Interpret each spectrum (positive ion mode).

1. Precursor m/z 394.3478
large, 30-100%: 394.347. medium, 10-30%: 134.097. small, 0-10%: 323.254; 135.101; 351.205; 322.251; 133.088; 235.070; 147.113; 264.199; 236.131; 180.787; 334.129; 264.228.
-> Tentatively DODPA, CC(C)(C)CC(C)(C)c1ccc(Nc2ccc(C(C)(C)CC(C)(C)C)cc2)cc1 or a related isomer (C28H43N, [M+H]+). It comes off at 9.8 min.

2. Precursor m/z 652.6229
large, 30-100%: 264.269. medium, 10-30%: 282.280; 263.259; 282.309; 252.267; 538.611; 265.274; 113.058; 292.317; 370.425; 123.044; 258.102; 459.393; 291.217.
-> Probably Cer 41:1;O3, C41H81NO4, as [M+H]+. It comes off at 9.9 min.

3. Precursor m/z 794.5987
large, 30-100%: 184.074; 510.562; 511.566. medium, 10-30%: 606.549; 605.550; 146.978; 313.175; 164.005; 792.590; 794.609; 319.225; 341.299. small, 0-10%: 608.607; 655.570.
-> Ion formula probably C44H86NNaO7P+. Another ion of the same compound would help confirm this. It comes off at 10.0 min.
Peaks:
- 510.562 C34H72NO+
- 608.607 C41H79NNa+
- 794.609 C44H86NNaO7P+ (precursor)

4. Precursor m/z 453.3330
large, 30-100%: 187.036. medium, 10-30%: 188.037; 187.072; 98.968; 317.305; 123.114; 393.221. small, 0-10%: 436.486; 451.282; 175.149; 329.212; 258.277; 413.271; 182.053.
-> Ion formula probably C30H45O3+. A better scan would help confirm this. Much of the strong signal is not assigned to this ion. It comes off at 10.0 min.

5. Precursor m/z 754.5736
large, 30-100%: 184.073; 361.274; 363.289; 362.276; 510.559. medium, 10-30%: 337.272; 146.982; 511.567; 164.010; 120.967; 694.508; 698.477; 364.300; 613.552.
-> Ion formula probably C43H81NO7P+. Class: Glycerophospholipids. It comes off at 10.1 min.
Peaks:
- 164.010 C4H7NO4P+
- 337.272 C21H37O3+
- 361.274 C23H37O3+
- 363.289 C23H39O3+
- 364.300 C26H38N+
- 510.559 C34H72NO+
- 613.552 C41H73O3+

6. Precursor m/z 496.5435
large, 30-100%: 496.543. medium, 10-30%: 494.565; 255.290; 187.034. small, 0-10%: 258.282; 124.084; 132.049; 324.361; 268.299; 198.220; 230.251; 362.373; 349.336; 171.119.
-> Ion formula probably C33H70NO+. A better scan would help confirm this. It comes off at 10.2 min.

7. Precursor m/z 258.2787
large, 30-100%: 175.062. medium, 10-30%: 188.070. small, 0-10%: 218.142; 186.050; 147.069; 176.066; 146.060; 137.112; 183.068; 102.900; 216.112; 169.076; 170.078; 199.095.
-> Ion formula probably C16H36NO+. Much of the strong signal is not assigned to this ion. It comes off at 10.2 min.

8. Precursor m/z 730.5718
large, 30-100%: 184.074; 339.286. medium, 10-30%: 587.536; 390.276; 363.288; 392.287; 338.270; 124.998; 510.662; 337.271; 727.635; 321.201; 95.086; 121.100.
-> Ion formula probably C41H81NO7P+. Class: Glycerophospholipids. It comes off at 10.2 min.
Peaks:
- 95.086 C7H11+
- 121.100 C9H13+
- 337.271 C21H37O3+
- 338.270 C20H36NO3+
- 363.288 C23H39O3+
- 390.276 C20H41NO4P+
- 587.536 C39H71O3+

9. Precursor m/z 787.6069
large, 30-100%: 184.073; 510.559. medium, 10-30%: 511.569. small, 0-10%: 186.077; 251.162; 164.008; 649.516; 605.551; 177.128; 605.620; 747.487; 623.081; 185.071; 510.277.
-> Ion formula probably C44H85NO8P+. The selected precursor is its M+1 isotope peak. It comes off at 10.4 min.

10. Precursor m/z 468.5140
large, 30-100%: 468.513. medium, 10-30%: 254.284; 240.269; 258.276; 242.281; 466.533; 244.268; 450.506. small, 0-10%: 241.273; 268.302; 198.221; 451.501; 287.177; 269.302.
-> Ion formula probably C31H66NO+. It comes off at 10.5 min.

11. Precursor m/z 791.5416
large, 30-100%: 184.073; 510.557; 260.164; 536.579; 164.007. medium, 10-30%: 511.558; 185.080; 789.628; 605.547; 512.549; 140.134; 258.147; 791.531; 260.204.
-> Ion formula probably C45H77NO8P+. The selected precursor is its M+1 isotope peak. It comes off at 10.6 min.

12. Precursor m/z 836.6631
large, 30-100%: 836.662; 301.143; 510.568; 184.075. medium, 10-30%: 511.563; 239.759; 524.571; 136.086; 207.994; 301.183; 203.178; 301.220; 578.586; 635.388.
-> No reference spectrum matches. No formula scored well. Low-mass fragments fit 136.086 C7H10N3+. It comes off at 10.8 min.

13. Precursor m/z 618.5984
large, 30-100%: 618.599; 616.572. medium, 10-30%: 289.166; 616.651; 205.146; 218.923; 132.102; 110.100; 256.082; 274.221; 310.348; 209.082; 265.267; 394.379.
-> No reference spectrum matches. No formula scored well. Low-mass fragments fit 132.102 C6H14NO2+. It comes off at 10.8 min.

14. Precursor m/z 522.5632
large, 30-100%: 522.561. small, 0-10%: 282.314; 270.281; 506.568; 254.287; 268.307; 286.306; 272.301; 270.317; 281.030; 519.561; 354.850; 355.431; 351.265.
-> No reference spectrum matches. Formula candidates: C35H72NO+, score 0.18. It comes off at 11.3 min.

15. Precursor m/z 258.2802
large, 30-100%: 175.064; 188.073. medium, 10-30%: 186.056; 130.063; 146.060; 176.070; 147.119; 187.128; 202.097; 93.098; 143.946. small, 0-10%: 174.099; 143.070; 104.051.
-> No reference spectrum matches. No formula scored well. It comes off at 11.3 min.

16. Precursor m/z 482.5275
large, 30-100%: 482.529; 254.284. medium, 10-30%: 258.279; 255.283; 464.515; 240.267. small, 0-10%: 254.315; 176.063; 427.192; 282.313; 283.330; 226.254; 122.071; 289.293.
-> Ion formula probably C32H68NO+. A better scan would help confirm this. It comes off at 11.8 min.

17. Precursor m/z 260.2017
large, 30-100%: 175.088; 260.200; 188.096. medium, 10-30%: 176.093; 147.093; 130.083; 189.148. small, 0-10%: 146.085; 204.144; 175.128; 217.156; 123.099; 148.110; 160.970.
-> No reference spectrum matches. No formula scored well. It comes off at 11.9 min.

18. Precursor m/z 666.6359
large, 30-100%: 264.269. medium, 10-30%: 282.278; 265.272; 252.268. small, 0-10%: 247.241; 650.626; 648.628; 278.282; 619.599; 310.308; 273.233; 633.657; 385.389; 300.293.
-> Probably Cer 42:1;O3, C42H83NO4, as [M+H]+. It comes off at 12.1 min.
Peaks:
- 247.241 C18H31+
- 252.268 C17H34N+
- 264.269 C18H34N+
- 278.282 C19H36N+
- 282.278 C18H36NO+
- 310.308 C20H40NO+
- 619.599 C41H79O3+
- 648.628 C42H82NO3+

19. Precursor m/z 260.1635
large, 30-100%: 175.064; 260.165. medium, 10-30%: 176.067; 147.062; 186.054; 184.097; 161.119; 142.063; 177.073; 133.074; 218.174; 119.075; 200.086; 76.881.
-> C16H22NO2+; most likely C16H21NO2 as [M+H]+. No structure assigned. It comes off at 12.5 min.

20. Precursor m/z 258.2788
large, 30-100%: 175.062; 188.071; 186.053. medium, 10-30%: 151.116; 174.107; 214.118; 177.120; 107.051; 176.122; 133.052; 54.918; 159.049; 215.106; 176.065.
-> Ion formula probably C16H36NO+. Much of the strong signal is not assigned to this ion. It comes off at 12.9 min.

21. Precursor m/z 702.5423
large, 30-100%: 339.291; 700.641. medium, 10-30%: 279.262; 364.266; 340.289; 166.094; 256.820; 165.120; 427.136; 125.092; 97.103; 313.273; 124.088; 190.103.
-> Ion formula probably C39H77NO7P+. It comes off at 13.0 min.

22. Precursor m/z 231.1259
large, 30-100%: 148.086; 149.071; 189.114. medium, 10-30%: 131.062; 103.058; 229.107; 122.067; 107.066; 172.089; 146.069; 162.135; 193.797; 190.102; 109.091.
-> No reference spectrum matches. No formula scored well. Neutral losses: C2H2O to 189.114. It comes off at 13.0 min.

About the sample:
Acquired on: maXis
Study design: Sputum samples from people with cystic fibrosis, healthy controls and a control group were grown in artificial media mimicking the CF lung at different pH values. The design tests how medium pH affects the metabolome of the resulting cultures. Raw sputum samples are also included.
This injection: run type: blank
Project: WinCF pH Experiments
